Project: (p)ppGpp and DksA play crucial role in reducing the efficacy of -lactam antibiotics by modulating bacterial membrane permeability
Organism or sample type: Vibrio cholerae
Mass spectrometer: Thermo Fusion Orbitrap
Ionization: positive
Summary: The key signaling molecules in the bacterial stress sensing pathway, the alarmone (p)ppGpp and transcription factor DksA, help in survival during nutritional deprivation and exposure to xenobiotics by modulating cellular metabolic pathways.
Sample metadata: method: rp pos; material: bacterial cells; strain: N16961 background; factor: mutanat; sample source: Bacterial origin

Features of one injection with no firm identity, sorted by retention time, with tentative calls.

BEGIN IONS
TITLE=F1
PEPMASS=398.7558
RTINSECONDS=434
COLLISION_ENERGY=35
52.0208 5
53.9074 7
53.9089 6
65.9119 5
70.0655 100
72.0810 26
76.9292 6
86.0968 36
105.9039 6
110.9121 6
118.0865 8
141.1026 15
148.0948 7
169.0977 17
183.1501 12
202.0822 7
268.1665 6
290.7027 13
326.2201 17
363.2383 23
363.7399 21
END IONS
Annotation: Likely multiply charged ion. This ion alone may not settle the call.

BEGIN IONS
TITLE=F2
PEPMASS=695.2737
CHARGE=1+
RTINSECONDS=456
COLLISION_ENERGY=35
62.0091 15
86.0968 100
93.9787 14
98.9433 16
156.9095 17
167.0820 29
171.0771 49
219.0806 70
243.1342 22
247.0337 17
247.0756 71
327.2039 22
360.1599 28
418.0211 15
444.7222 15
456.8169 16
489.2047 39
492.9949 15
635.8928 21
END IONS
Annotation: Ranked ion formulas (unconfirmed): C27H47N6O11S2+ 0.09. By mass alone: 171.0771 C7H11N2O3+, 167.0820 C8H11N2O2+, 86.0968 C5H12N+.

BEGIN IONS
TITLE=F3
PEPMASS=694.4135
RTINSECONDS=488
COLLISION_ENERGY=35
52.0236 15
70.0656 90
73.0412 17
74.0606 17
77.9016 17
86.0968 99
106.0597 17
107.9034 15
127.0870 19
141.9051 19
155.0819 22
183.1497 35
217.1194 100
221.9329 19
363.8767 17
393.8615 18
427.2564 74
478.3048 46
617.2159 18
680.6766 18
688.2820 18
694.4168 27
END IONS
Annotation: By mass alone: 155.0819 C7H11N2O2+, 127.0870 C6H11N2O+, 86.0968 C5H12N+, 74.0606 C3H8NO+, 70.0656 C4H8N+.

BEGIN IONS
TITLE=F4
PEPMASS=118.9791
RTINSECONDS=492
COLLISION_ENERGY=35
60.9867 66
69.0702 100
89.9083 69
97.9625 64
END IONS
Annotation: Likely inorganic or metal-containing ion.

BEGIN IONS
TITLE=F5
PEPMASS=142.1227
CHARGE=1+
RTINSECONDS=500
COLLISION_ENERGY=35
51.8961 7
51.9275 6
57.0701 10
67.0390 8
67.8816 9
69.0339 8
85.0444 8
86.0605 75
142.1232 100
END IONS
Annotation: Likely formula C8H15NO ([M+H]+, ion C8H16NO+).
Chance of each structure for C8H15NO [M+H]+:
  1-(2-methylpropyl)pyrrolidin-2-one, CC(C)CN1CCCC1=O, p=0.10
  1-butylpyrrolidin-2-one, CCCCN1CCCC1=O, p=0.09
  something else, p=0.81

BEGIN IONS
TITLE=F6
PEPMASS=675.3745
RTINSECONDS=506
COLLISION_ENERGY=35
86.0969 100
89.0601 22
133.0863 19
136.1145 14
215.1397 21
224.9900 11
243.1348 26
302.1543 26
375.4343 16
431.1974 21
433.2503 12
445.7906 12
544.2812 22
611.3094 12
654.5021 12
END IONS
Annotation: By mass alone: 133.0863 C6H13O3+, 89.0601 C4H9O2+, 86.0969 C5H12N+.

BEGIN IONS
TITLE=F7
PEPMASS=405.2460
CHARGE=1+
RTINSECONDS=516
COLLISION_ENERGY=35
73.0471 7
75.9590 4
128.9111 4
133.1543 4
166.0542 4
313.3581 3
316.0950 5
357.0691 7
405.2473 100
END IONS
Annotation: Ion formula probably C18H38NaO8+. This ion alone may not settle the call.

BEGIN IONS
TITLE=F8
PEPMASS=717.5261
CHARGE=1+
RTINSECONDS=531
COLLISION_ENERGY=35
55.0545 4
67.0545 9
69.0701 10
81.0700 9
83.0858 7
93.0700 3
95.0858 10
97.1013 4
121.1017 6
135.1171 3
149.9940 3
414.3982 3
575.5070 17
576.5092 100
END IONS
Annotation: Composition C39H75NO8P+; not identified further. The selected precursor is its M+1 isotope peak.
